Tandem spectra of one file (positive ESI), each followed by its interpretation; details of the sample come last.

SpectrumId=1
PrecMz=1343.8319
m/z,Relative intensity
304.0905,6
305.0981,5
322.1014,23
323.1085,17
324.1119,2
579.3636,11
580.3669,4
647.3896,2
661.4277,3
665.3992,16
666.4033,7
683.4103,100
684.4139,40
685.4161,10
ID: Ion formula C76H120NaO18+; adduct and structure open. This ion alone may not settle the call. Some main peaks are unassigned, so the spectrum may be mixed. RT 455 s.

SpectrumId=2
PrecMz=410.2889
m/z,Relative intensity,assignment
128.0702,33,C6H10NO2+
140.0701,20,C7H10NO2+
148.0598,18,C5H10NO4+
154.0491,17,C7H8NO3+
172.0602,14,C7H10NO4+
173.0954,15,C12H13O+
303.1584,18,
364.2833,76,C22H38NO3+
365.2868,18,
374.2678,24,C23H36NO3+
392.2781,47,C23H38NO4+
407.2909,24,
408.3046,20,
408.3431,100,
ID: Ion C23H40NO5+, likely [M+H]+ of C23H39NO5; structure open. Confidence 0.95. RT 477 s.

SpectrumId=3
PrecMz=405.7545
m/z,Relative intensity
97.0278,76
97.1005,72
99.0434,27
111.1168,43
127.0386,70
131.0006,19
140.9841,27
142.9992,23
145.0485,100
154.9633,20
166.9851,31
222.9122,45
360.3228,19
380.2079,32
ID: Fragments with one fitting formula: 127.0386 C6H7O3+, 111.1168 C8H15+, 99.0434 C5H7O2+, 97.1005 C7H13+, 97.0278 C5H5O2+. RT 682 s.

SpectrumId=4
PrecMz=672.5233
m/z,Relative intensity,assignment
107.0850,6,C8H11+
109.1008,6,C8H13+
117.0908,11,C6H13O2+
133.0855,14,C6H13O3+
161.1164,7,C8H17O3+
257.2468,14,C16H33O2+
301.2728,16,C18H37O3+
375.3242,12,
377.2658,6,
579.4435,6,C31H63O9+
608.3344,9,
655.4973,21,C34H71O11+
656.5003,9,
672.5231,100,C34H74NO11+ (precursor)
ID: Ion formula probably C34H74NO11+. Confidence 0.57. RT 495 s.
Possible structures for C34H70O11 [M+NH4]+ (probability): 0.13 CCCCCCCCCCCCCCOCCOCCOCCOCCOCCOCCOCCOCCOCCOCCO | 0.87 not listed

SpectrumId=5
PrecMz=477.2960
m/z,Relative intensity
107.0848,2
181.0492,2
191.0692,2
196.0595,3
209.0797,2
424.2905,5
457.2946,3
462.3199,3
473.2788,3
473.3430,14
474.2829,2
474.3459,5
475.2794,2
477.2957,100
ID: Fragments with one fitting formula: 107.0848 C8H11+. RT 458 s.

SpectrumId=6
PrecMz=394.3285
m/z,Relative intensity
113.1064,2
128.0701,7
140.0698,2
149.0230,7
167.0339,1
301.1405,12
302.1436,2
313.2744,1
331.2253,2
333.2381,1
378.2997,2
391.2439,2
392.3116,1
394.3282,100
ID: Fragments with one fitting formula: 140.0698 C7H10NO2+, 128.0701 C6H10NO2+, 113.1064 C6H13N2+. RT 423 s.

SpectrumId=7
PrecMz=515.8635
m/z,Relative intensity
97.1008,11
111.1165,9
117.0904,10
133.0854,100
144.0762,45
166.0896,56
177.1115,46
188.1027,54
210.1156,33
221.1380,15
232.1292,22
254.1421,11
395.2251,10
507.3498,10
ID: Fragments with one fitting formula: 144.0762 C5H10N3O2+, 133.0854 C6H13O3+, 117.0904 C6H13O2+, 111.1165 C8H15+, 97.1008 C7H13+. Possible markers: 133.0854 (polyethylene glycol unit). RT 562 s.

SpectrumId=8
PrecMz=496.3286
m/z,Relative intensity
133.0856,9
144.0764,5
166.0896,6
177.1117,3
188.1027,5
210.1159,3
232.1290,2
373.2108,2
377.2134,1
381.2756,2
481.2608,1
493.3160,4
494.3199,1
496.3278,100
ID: Fragments with one fitting formula: 144.0764 C5H10N3O2+, 133.0856 C6H13O3+. Possible markers: 133.0856 (polyethylene glycol unit). RT 565 s.

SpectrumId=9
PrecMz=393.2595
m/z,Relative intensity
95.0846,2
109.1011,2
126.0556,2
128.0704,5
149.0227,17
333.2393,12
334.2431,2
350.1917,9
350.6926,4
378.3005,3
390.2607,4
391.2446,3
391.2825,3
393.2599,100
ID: Ion C21H38NaO5+, likely [M+Na]+ of C21H38O5; structure open. RT 457 s.

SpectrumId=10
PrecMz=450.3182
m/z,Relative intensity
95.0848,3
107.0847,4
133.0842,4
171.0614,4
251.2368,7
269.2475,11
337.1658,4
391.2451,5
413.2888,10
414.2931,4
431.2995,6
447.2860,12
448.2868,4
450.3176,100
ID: Precursor loses C3H9N to 391.2451. Fragments with one fitting formula: 107.0847 C8H11+, 95.0848 C7H11+. RT 428 s.

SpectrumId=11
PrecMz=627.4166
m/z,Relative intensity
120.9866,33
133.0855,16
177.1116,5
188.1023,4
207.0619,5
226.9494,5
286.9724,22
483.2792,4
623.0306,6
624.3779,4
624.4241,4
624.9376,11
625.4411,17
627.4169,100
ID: Fragments with one fitting formula: 133.0855 C6H13O3+. Possible markers: 133.0855 (polyethylene glycol unit). RT 635 s.

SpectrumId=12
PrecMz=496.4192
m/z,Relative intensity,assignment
131.1060,35,C7H15O2+
161.1167,10,C8H17O3+
169.1946,15,C12H25+
177.1111,24,
213.2201,16,C14H29O+
257.2470,100,C16H33O2+
258.2502,13,
301.2731,21,
353.2649,17,
403.3399,11,C23H47O5+
453.2963,24,
479.3927,53,C26H55O7+
480.3968,14,
493.2906,22,
ID: Ion formula probably C26H58NO7+. Confidence 0.57. RT 506 s.
Possible structures for C26H54O7 [M+NH4]+ (probability): 0.20 3,6,9,12,15,18-Hexaoxadotriacontan-1-ol, CCCCCCCCCCCCCCOCCOCCOCCOCCOCCOCCO | 0.13 CCCCCCCCCCCCOCCOCCOCCOCCOCCOCCOCC | 0.67 not listed

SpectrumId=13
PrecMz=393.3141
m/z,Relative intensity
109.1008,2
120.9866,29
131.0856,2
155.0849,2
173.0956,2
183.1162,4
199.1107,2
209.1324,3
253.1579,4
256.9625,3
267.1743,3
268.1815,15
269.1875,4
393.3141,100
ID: Fragments with one fitting formula: 155.0849 C12H11+, 131.0856 C10H11+, 109.1008 C8H13+. RT 653 s.

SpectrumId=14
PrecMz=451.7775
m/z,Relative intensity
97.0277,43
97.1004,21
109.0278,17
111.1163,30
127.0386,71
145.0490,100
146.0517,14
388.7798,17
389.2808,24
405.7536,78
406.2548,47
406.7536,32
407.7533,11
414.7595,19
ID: Fragments with one fitting formula: 145.0490 C6H9O4+, 127.0386 C6H7O3+, 111.1163 C8H15+, 109.0278 C6H5O2+, 97.1004 C7H13+, 97.0277 C5H5O2+. RT 683 s.

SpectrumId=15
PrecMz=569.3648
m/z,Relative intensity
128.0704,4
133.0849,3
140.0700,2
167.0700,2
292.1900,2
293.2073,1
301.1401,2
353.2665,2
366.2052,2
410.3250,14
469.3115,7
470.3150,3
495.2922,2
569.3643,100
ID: Fragments with one fitting formula: 167.0700 C9H11O3+, 140.0700 C7H10NO2+, 128.0704 C6H10NO2+. RT 427 s.

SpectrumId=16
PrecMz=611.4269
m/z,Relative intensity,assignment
133.0848,2,
279.2326,1,
317.2080,100,C18H30NaO3+
318.2113,17,
319.2165,1,
320.2553,4,
321.2396,2,
339.1909,2,
432.2163,3,
450.2282,1,
578.3280,3,
594.3403,2,
608.3387,4,
609.3403,2,
ID: Ion formula probably C36H60NaO6+. Confidence 0.72. RT 417 s.

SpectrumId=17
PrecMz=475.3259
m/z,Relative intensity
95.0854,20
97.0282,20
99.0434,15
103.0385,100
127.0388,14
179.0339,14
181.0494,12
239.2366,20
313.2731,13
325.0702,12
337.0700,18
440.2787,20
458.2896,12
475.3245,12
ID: Precursor loses C6H10O5 to 313.2731. Fragments with one fitting formula: 127.0388 C6H7O3+, 103.0385 C4H7O3+, 99.0434 C5H7O2+, 97.0282 C5H5O2+, 95.0854 C7H11+. Tentative formulas, best first: C25H47O8+, score 0.17; C26H43N4O4+, score 0.09. RT 421 s.

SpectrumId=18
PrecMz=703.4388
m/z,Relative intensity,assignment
197.0804,8,C10H13O4+
201.0907,7,C13H13O2+
229.0856,19,C14H13O3+
247.0960,25,C14H15O4+
307.1167,10,C16H19O6+
325.1273,17,C16H21O7+
343.1382,7,C16H23O8+
348.2864,100,
349.2898,24,
377.2655,62,
378.2683,13,
698.4298,13,
699.4329,20,
703.4387,7,C40H63O10+ (precursor)
ID: Ion formula probably C40H63O10+. This scan alone may not settle the call. Confidence 0.75. RT 485 s.

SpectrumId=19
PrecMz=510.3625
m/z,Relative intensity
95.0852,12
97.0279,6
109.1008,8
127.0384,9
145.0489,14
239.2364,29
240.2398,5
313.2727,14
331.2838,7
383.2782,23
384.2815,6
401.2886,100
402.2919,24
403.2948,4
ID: Tentative formulas, best first: C25H52NO9+, score 0.50; C26H56NO4S2+, score 0.48. The first would be C25H48O9 as [M+NH4]+. Assuming C25H52NO9+: fragments: 401.2886 C22H41O6+, 383.2782 C22H39O5+, 331.2838 C19H39O4+, 313.2727 C19H37O3+, 239.2364 C16H31O+, 145.0489 C6H9O4+, 127.0384 C6H7O3+, 109.1008 C8H13+, 97.0279 C5H5O2+, 95.0852 C7H11+. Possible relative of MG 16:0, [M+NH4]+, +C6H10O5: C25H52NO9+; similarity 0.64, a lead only. RT 430 s.

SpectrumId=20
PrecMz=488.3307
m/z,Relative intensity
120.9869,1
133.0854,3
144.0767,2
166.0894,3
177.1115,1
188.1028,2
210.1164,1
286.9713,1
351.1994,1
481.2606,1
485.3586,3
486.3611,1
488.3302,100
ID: Fragments with one fitting formula: 144.0767 C5H10N3O2+, 133.0854 C6H13O3+. Possible markers: 133.0854 (polyethylene glycol unit). RT 618 s.

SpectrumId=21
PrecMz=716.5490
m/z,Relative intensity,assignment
117.0908,8,C6H13O2+
133.0852,16,C6H13O3+
161.1165,4,C8H17O3+
177.1122,9,C8H17O4+
257.2473,8,C16H33O2+
265.1628,4,C12H25O6+
301.2741,8,
331.2233,4,
355.1351,14,
362.3027,4,
699.5226,13,C36H75O12+
700.5264,6,
713.4039,4,
716.5500,100,C36H78NO12+ (precursor)
ID: Ion C36H78NO12+, likely [M+NH4]+ of C36H74O12; structure open. Confidence 0.74. RT 494 s.
Possible structures for C36H74O12 [M+NH4]+ (probability): 0.12 CCCCCCCCCCCCCCOCCOCCOCCOCCOCCOCCOCCOCCOCCOCCOCCO | 0.03 CCCCCCCCCCCCOCC(CC)OCCOCCOCCOCCOCCOCCOCCOCCOCCOCCO | 0.85 not listed

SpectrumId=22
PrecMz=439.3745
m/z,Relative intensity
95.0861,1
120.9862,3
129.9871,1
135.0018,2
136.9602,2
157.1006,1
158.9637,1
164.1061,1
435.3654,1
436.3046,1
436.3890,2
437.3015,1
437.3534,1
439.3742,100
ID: Fragments with one fitting formula: 164.1061 C10H14NO+, 157.1006 C12H13+. RT 659 s.

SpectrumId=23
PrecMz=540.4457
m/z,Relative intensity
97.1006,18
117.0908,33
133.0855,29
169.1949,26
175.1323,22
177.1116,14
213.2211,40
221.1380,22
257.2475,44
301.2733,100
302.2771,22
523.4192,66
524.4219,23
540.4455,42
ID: Precursor loses NH3 to 523.4192. Fragments with one fitting formula: 169.1949 C12H25+, 133.0855 C6H13O3+, 117.0908 C6H13O2+, 97.1006 C7H13+. Possible markers: 133.0855 (polyethylene glycol unit). RT 504 s.

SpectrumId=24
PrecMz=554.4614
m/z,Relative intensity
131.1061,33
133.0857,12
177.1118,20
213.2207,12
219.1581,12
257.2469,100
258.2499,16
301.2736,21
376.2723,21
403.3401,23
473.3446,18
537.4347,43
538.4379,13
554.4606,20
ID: Precursor loses NH3 to 537.4347. Fragments with one fitting formula: 133.0857 C6H13O3+, 131.1061 C7H15O2+. RT 527 s.

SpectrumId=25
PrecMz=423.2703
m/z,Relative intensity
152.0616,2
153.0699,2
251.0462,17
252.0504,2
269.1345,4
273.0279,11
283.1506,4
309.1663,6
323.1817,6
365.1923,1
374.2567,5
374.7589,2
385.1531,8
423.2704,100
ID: Ion formula probably C22H40NaO6+. RT 484 s.

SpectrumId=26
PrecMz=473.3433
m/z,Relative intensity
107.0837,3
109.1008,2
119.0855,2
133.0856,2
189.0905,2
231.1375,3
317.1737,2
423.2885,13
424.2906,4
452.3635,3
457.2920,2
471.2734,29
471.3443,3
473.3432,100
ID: Ion formula probably C24H50NaO7+. This ion alone may not settle the call. RT 461 s.

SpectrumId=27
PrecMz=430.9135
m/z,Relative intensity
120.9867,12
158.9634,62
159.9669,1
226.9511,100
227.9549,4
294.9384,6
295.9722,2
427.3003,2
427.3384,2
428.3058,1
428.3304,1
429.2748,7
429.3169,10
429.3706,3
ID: Likely inorganic or metal-containing ion. Confidence 0.80. RT 664 s.

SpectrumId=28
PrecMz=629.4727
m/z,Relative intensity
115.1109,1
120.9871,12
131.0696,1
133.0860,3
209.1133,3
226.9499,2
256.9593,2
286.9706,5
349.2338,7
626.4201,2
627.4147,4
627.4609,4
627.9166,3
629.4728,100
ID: Fragments with one fitting formula: 131.0696 C6H11O3+, 115.1109 C7H15O+. RT 652 s.

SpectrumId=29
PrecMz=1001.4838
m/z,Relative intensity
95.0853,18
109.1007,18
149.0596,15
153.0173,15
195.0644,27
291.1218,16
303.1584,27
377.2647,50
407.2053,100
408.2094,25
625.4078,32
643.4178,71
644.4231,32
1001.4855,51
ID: Fragments with one fitting formula: 109.1007 C8H13+, 95.0853 C7H11+. RT 481 s.

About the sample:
Source given for the study: culture-fungus
MS platform: maXis
Run details: medium: rice; method: maXis QTOF LC-MS; material: fungal culture extract on rice medium
Title: Deep Sea Marine Fungus VLC Fractions
Accession: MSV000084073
